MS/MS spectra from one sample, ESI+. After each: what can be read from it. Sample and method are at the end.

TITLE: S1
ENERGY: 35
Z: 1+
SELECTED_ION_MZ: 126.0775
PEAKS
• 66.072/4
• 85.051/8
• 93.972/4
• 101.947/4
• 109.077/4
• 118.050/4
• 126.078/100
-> Tentative composition C4H8N5+. It comes off at 15.1 min.

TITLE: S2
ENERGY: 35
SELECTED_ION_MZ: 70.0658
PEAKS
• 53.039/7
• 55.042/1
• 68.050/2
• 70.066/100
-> Tentative composition C4H8N+. It comes off at 15.5 min.
Peaks: 70.066: C4H8N+ (precursor); 53.039: C4H5+ (loss of NH3)

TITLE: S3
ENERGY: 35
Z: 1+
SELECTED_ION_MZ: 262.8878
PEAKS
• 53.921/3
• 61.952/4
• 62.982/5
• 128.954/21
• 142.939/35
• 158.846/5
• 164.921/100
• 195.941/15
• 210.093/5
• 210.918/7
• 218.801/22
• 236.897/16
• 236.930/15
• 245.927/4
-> Reads as inorganic or metal-containing ion. It comes off at 15.5 min.

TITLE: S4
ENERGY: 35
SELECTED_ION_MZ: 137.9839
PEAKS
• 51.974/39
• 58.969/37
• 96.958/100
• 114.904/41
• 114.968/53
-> Reads as inorganic or metal-containing ion. It comes off at 15.5 min.

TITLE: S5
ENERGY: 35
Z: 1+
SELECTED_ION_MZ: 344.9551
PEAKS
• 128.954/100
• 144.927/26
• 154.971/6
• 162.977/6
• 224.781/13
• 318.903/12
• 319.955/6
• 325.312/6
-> Reads as inorganic or metal-containing ion. It comes off at 15.6 min.

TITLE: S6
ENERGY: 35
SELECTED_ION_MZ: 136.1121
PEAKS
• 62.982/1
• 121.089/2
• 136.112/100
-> Ion formula C9H14N+; adduct and structure open. This scan alone may not settle the call. It comes off at 15.7 min.
Peaks: 136.112: C9H14N+ (precursor); 121.089: C8H11N+•

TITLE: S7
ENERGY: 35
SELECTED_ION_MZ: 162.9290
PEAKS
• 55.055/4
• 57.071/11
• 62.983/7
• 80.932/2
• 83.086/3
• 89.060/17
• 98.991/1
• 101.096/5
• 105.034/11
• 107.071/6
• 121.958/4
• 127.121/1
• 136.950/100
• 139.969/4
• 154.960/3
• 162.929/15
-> Unassigned. It comes off at 15.7 min.

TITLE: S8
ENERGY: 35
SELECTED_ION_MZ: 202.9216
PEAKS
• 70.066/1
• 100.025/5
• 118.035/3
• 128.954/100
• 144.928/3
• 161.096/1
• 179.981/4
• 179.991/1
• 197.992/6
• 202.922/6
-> Reads as inorganic or metal-containing ion. It comes off at 15.7 min.

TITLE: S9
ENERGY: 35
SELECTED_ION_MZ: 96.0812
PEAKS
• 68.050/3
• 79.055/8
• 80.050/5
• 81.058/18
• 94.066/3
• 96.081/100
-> Neutral losses: NH3 to 79.055, C2H4 to 68.050. Small ions: 94.066 C6H8N+, 80.050 C5H6N+, 79.055 C6H7+. It comes off at 15.8 min.

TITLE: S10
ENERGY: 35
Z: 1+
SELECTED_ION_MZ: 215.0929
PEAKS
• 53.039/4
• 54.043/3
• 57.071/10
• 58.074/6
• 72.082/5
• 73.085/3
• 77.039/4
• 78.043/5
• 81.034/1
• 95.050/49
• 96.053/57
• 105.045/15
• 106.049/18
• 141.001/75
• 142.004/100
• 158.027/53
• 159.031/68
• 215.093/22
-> Neutral losses: C4H8 to 159.031. Small ions: 105.045 C6H5N2+, 95.050 C6H7O+. It comes off at 15.9 min.

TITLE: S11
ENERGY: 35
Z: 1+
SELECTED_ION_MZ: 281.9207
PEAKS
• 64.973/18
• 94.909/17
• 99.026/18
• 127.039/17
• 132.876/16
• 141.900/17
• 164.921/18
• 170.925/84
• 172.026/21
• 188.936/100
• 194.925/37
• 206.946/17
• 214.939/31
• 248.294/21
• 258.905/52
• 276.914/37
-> Reads as inorganic or metal-containing ion. The spectrum may be mixed. It comes off at 15.9 min.

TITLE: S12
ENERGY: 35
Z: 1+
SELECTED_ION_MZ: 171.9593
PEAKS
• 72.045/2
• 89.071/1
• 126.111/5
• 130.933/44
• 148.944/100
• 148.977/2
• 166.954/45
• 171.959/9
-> Reads as inorganic or metal-containing ion. It comes off at 15.9 min.

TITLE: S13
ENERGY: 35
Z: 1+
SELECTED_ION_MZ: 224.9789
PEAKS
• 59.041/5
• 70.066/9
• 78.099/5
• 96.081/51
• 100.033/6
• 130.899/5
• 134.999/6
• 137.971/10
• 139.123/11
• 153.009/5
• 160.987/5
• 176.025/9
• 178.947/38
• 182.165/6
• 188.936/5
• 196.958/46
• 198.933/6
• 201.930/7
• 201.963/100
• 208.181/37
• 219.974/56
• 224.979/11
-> Unassigned. It comes off at 15.9 min.

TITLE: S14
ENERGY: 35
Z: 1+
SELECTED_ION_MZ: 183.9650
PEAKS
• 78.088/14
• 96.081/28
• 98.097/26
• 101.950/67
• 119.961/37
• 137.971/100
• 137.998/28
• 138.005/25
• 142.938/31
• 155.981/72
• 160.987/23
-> Unknown. The spectrum may be mixed. It comes off at 16.0 min.

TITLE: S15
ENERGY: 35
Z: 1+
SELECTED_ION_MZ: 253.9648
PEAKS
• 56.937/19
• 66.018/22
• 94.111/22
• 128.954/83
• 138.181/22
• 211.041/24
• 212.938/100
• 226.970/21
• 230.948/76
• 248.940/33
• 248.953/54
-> Reads as inorganic or metal-containing ion. It comes off at 16.1 min.

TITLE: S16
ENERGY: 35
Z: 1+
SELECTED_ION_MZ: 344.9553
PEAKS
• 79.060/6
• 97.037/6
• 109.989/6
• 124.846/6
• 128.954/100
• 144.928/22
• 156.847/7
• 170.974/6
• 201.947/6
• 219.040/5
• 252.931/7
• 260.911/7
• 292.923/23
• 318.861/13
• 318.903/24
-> Reads as inorganic or metal-containing ion. It comes off at 16.1 min.

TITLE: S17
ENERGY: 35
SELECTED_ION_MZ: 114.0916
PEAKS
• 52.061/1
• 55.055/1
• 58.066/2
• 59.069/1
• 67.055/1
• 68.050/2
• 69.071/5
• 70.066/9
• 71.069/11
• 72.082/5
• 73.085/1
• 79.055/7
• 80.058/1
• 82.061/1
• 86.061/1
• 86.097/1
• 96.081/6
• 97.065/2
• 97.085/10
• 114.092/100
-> C6H12NO+; most likely C6H11NO as [M+H]+. No structure assigned. It comes off at 16.2 min.
Candidates, with the chance of each: Caprolactam, OC1=NCCCCC1 as [M+H]+, p=0.11; 3-iminohexan-2-one, CCCC(=N)C(C)=O as [M+H]+, p=0.11; Aminocaproic acid, NCCCCCC(=O)O as [M+H-H2O]+, p=0.09; Leucine, CC(C)CC(N)C(=O)O as [M+H-H2O]+, p=0.03; not listed, p=0.66
Peaks: 114.092: C6H12NO+ (precursor); 97.065: C6H9O+ (loss of NH3); 96.081: C6H10N+ (loss of H2O); 86.097: C5H12N+ (loss of CO); 86.061: C4H8NO+ (loss of C2H4); 79.055: C6H7+ (loss of H2O + NH3); 72.082: C4H10N+ (loss of C2H2O); 70.066: C4H8N+ (loss of C2H4O); 69.071: C5H9+ (loss of CH3NO); 68.050: C4H6N+ (loss of C2H6O); 67.055: C5H7+ (loss of CH5NO); 58.066: C3H8N+ (loss of C3H4O); 55.055: C4H7+ (loss of C2H5NO)

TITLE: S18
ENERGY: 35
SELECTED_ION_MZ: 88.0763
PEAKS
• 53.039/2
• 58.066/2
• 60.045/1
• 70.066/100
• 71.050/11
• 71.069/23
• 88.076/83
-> Neutral losses: NH3 to 71.050, H2O to 70.066. It comes off at 16.3 min.

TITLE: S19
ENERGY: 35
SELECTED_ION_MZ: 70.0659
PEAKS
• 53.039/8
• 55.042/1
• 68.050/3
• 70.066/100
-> Tentative composition C4H8N+. It comes off at 16.3 min.
Peaks: 70.066: C4H8N+ (precursor); 53.039: C4H5+ (loss of NH3)

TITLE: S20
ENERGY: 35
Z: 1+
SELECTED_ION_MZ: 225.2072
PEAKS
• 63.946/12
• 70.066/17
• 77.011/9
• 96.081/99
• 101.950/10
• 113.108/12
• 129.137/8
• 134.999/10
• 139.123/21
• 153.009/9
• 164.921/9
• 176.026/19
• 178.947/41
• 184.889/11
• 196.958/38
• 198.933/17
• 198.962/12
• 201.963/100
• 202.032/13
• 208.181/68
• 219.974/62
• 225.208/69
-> Tentative composition C12H25N4+. The call may need more than this one scan. Some main peaks are unassigned, so the spectrum may be mixed. The spectrum may be mixed. It comes off at 16.3 min.

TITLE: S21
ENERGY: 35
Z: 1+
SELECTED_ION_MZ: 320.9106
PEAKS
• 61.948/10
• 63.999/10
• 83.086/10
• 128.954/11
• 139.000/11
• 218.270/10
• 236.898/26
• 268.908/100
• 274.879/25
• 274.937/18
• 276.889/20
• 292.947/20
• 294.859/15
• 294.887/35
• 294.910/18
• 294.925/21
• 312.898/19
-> Reads as inorganic or metal-containing ion. It comes off at 16.4 min.

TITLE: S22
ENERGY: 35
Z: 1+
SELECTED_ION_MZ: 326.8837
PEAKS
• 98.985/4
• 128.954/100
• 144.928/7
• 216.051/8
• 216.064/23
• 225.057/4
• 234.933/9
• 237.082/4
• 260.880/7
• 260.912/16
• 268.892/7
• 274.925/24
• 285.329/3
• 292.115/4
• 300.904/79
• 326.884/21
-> Reads as inorganic or metal-containing ion. It comes off at 16.5 min.

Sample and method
Instrument: Q Exactive
Setting: Puget Sound seawater, 8 m depth, summer
Time: 24 hours
Treatment: 13C7,15N-labelled homarine
Method: HILIC positive mode DDA
Latitude and longitude as deposited: 48.15 N, 123.01 W
Material: marine particulate matter on filter
Dose: 90 nM
Title: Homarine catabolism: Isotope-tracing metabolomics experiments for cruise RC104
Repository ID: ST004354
